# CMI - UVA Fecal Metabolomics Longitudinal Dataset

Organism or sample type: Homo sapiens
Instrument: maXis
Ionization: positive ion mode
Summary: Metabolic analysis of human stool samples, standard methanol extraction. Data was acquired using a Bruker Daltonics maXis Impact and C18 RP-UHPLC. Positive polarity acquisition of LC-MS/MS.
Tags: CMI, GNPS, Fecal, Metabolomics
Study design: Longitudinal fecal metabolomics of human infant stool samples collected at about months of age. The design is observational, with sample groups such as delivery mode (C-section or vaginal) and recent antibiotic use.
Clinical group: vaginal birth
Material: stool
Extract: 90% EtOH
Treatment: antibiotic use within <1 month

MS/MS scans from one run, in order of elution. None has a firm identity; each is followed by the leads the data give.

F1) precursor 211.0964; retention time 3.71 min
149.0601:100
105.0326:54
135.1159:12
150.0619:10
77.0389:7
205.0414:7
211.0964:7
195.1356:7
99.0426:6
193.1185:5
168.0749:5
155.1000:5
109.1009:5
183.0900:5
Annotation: Peaks explained: 149.0601 C9H9O2+, 109.1009 C8H13+, 105.0326 C7H5O+, 77.0389 C6H5+. Tentative composition C11H15O4+.
Chance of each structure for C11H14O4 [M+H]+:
- 19% 2-(2-Hydroxyethoxy)ethyl benzoate, O=C(OCCOCCO)c1ccccc1
- 81% none of these

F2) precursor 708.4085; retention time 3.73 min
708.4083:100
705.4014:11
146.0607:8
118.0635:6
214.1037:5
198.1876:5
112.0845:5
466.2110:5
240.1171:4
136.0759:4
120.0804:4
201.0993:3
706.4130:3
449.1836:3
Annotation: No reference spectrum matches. No formula scored well. Low-mass fragments fit 136.0759 C8H10NO+, 120.0804 C8H10N+. Often a marker: 136.0759 (tyrosine immonium), 120.0804 (phenylalanine immonium); isomers are possible.

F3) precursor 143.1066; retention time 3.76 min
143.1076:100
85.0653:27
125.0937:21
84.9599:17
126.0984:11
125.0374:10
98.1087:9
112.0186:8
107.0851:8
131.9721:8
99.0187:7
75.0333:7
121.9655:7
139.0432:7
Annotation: Peaks explained: 107.0851 C8H11+, 85.0653 C5H9O+. Tentative composition C8H15O2+.

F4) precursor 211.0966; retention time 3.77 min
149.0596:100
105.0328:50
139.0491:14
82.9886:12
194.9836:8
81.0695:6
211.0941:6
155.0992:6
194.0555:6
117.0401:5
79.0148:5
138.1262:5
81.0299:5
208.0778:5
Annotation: Peaks explained: 149.0596 C9H9O2+, 105.0328 C7H5O+, 81.0695 C6H9+. Ion C11H15O4+, likely [M+H]+ of C11H14O4; structure open. Likely class: Benzene and substituted derivatives.
Chance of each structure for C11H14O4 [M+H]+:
- 38% 2-(2-Hydroxyethoxy)ethyl benzoate, O=C(OCCOCCO)c1ccccc1
- 16% 2-(methoxymethoxy)ethyl benzoate, COCOCCOC(=O)c1ccccc1
- 46% none of these

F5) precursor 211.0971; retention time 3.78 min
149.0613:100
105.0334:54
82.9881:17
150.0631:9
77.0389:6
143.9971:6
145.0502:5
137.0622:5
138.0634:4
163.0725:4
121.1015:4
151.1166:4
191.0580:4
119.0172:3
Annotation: The ion is C11H15O4+. A better scan would help confirm this. Some main peaks are unassigned, so the spectrum may be mixed.

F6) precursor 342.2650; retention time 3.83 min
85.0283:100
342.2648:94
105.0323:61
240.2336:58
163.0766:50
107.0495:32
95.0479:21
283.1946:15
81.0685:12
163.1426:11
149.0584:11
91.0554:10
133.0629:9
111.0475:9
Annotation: A weak lead: CAR 12:1, C19H36NO4, [M]+. A better scan would help confirm this.

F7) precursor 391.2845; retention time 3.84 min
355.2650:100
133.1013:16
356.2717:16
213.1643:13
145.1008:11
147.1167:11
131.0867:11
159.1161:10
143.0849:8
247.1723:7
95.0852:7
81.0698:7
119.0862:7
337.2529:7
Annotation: The ion is C24H39O4+.

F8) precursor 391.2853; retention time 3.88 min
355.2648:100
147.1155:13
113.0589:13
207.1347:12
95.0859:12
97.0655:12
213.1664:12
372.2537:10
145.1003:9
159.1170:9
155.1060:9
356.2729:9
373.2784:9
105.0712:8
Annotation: Fragments: 147.1155 C11H15+, 113.0589 C6H9O2+, 95.0859 C7H11+. Ion C24H39O4+, likely [M+H]+ of C24H38O4; structure open.
